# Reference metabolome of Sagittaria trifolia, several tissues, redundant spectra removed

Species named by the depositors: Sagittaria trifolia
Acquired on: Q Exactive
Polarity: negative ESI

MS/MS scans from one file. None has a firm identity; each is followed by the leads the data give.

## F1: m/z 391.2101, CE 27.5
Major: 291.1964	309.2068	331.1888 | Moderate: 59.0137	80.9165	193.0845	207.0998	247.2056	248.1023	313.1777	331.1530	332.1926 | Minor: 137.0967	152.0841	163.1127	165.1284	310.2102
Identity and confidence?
Mass differences fit C2H4O2 to 331.1888. Small ions: 59.0137 C2H3O2-. No formula scored well. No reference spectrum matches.

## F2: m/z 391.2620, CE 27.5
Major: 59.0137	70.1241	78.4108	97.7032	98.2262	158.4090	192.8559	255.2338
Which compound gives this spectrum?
Best ion formula, uncertain: C21H40ClO4-. Some main peaks are unassigned, so the spectrum may be mixed.

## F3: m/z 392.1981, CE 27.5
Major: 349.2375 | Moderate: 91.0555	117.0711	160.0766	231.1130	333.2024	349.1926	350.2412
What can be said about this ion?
Mass differences fit HNCO to 349.1926. Small ions: 160.0766 C10H10NO-, 117.0711 C9H9-, 91.0555 C7H7-. No formula scored well. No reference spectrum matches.

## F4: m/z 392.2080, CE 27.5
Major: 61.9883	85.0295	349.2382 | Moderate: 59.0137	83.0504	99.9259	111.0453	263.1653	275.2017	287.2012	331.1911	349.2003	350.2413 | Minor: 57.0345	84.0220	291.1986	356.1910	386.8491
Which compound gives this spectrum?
Best ion formula, uncertain: C21H30NO6-. Estimated probability 0.79.
Peak formulas, by exact mass: 57.0345 = C3H5O-; 59.0137 = C2H3O2-; 83.0504 = C5H7O-; 85.0295 = C4H5O2-; 111.0453 = C6H7O2-; 263.1653 = C16H23O3- (loss of C5H7NO3); 275.2017 = C18H27O2- (loss of C3H3NO4); 287.2012 = C19H27O2- (loss of C2H3NO4); 331.1911 = C20H27O4- (loss of CH3NO2)

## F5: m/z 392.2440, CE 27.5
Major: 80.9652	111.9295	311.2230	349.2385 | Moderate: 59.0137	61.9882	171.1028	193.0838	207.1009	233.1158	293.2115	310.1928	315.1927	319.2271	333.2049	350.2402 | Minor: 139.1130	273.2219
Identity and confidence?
Best ion formula, uncertain: C22H34NO5-. Estimated probability 0.86.
Peak formulas, by exact mass: 59.0137 = C2H3O2-; 139.1130 = C9H15O-; 171.1028 = C9H15O3-; 273.2219 = C19H29O- (loss of C3H5NO4); 311.2230 = C18H31O4- (loss of C4H3NO); 349.2385 = C21H33O4- (loss of HNCO)

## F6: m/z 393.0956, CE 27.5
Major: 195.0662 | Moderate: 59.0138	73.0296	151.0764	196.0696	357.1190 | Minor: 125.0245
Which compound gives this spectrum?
Likely formula C16H22O9 ([M+Cl]-, ion C16H22ClO9-). Estimated probability 0.84.
Possible structures for C16H22O9 [M+Cl]- (probability): COc1ccc(CCC(=O)O)c(OC2OC(CO)C(O)C(O)C2O)c1 0.36; something else 0.64
Peak formulas, by exact mass: 59.0138 = C2H3O2-; 73.0296 = C3H5O2-; 125.0245 = C6H5O3-; 151.0764 = C9H11O2-; 195.0662 = C10H11O4- (loss of C6H11ClO5); 357.1190 = C16H21O9- (loss of HCl)

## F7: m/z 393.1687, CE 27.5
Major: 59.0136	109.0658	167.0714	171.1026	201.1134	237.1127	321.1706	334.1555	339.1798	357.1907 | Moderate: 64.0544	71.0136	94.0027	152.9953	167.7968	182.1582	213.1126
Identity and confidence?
Best ion formula, uncertain: C18H30ClO7-. Estimated probability 0.61.
Peak formulas, by exact mass: 59.0136 = C2H3O2-; 71.0136 = C3H3O2-; 109.0658 = C7H9O-; 152.9953 = C4H6ClO4-; 167.0714 = C9H11O3-; 171.1026 = C9H15O3-; 201.1134 = C10H17O4- (loss of C8H13ClO3); 213.1126 = C11H17O4- (loss of C7H13ClO3); 321.1706 = C18H25O5- (loss of H5ClO2)

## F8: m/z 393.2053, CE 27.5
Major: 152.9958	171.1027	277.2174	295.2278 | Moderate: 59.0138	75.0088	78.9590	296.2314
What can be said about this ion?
Mass differences fit H3PO4 to 295.2278. Candidate ion formulas, none certain: C18H34O7P- (score 0.77, explains 61%). If right, neutral C18H35O7P, [M-H]-. Assuming C18H34O7P-: fragment formulas: 295.2278 C18H31O3-, 171.1027 C9H15O3-, 152.9958 C3H6O5P-, 78.9590 O3P-, 75.0088 C2H3O3-, 59.0138 C2H3O2-. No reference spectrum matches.

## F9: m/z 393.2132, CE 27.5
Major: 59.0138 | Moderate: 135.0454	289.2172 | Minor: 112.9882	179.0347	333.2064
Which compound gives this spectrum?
Candidate ion formulas, none certain: C18H33O9- (score 0.90, explains 65%). If right, neutral C16H30O7, [M+CH3COO]-. Assuming C18H33O9-: peaks explained: 179.0347 C9H7O4-, 135.0454 C8H7O2-, 112.9882 C4HO4-, 59.0138 C2H3O2-. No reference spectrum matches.

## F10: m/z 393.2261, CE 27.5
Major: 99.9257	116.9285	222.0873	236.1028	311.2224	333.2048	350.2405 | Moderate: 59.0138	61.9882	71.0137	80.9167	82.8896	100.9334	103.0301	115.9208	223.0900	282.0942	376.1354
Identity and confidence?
Mass differences fit C2H4O2 to 333.2048. Small ions: 71.0137 C3H3O2-, 59.0138 C2H3O2-. No formula scored well. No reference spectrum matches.

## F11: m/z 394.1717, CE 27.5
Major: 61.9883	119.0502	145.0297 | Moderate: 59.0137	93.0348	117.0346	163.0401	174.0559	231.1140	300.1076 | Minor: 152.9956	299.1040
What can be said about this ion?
Small ions: 93.0348 C6H5O-, 59.0137 C2H3O2-. No formula scored well. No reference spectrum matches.

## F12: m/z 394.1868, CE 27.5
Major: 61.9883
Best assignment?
Candidate ion formulas, none certain: C20H28NO7- (score 0.68, explains 65%). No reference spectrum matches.

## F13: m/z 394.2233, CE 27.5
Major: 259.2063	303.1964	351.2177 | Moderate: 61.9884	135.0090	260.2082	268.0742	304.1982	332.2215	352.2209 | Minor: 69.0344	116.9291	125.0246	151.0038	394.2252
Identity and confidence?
Best ion formula, uncertain: C21H32NO6-. Estimated probability 0.65.
Peak formulas, by exact mass: 69.0344 = C4H5O-; 125.0246 = C6H5O3-; 259.2063 = C18H27O- (loss of C3H5NO5); 303.1964 = C19H27O3- (loss of C2H5NO3); 351.2177 = C20H31O5- (loss of HNCO); 394.2252 = C21H32NO6- precursor

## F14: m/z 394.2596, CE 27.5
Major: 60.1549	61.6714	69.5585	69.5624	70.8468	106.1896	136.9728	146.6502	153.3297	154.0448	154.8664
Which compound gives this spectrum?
Best ion formula, uncertain: C22H36NO5-. Some main peaks are unassigned, so the spectrum may be mixed.

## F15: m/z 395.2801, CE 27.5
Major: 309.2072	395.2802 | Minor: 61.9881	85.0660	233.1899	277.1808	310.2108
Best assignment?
Likely formula C23H40O5 ([M-H]-, ion C23H39O5-). Estimated probability 0.76.
Peak formulas, by exact mass: 85.0660 = C5H9O-; 277.1808 = C17H25O3- (loss of C6H14O2); 309.2072 = C18H29O4- (loss of C5H10O); 395.2802 = C23H39O5- precursor

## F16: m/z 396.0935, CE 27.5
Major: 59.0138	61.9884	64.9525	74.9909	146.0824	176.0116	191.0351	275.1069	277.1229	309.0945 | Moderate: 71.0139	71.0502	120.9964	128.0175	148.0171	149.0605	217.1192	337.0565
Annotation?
Small ions: 146.0824 C6H12NO3-, 71.0502 C4H7O-, 71.0139 C3H3O2-, 59.0138 C2H3O2-. No formula scored well. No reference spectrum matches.

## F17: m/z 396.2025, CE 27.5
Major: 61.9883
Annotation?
Best ion formula, uncertain: C20H30NO7-. Estimated probability 0.89.

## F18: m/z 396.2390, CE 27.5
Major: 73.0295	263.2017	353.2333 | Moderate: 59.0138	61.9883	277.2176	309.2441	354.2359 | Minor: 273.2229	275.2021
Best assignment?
Best ion formula, uncertain: C21H34NO6-. Estimated probability 0.85.
Peak formulas, by exact mass: 59.0138 = C2H3O2-; 73.0295 = C3H5O2-; 263.2017 = C17H27O2- (loss of C4H7NO4); 273.2229 = C19H29O- (loss of C2H5NO5); 275.2021 = C18H27O2- (loss of C3H7NO4); 277.2176 = C18H29O2- (loss of C3H5NO4); 309.2441 = C19H33O3- (loss of C2HNO3); 353.2333 = C20H33O5- (loss of HNCO)

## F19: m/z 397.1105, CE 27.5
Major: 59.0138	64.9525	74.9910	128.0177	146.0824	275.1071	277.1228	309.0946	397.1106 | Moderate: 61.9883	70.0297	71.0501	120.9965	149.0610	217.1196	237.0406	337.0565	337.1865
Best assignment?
Small ions: 146.0824 C6H12NO3-, 71.0501 C4H7O-, 70.0297 C3H4NO-, 59.0138 C2H3O2-. No formula scored well. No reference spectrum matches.

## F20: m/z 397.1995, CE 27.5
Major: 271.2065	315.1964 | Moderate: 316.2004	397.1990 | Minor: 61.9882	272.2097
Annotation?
No formula scored well. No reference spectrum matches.

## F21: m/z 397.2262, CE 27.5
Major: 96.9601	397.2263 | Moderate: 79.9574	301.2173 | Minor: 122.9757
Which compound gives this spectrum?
[M-H]- of C18H38O7S; a weak lead is 2-[2-(2-dodecoxyethoxy)ethoxy]ethyl hydrogen sulfate, CCCCCCCCCCCCOCCOCCOCCOS(=O)(=O)O or something close to it. Likely class: Organic sulfuric acids and derivatives. Estimated probability 0.59.
Possible structures for C18H38O7S [M-H]- (probability): 2-[2-(2-dodecoxyethoxy)ethoxy]ethyl hydrogen sulfate, CCCCCCCCCCCCOCCOCCOCCOS(=O)(=O)O 0.59; something else 0.41
Peak formulas, by exact mass: 96.9601 = HO4S-; 122.9757 = C2H3O4S-; 397.2263 = C18H37O7S- precursor

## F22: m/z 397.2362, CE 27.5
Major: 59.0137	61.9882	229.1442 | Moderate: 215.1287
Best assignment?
Best ion formula, uncertain: C18H38O7P-. Estimated probability 0.51.
Peak formulas, by exact mass: 59.0137 = C2H3O2-; 215.1287 = C11H19O4- (loss of C7H19O3P); 229.1442 = C12H21O4- (loss of C6H17O3P)

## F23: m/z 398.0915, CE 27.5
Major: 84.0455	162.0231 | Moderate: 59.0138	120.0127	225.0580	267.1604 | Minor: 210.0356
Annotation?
Small ions: 84.0455 C4H6NO-, 59.0138 C2H3O2-. No formula scored well. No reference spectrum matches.

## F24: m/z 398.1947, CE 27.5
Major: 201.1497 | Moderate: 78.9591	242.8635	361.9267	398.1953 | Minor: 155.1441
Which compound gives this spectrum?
Candidate ion formulas, none certain: C16H33NO8P- (score 0.12, explains 47%). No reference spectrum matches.

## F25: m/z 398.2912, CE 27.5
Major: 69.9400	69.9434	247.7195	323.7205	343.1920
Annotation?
Best ion formula, uncertain: C22H40NO5-. Some main peaks are unassigned, so the spectrum may be mixed.
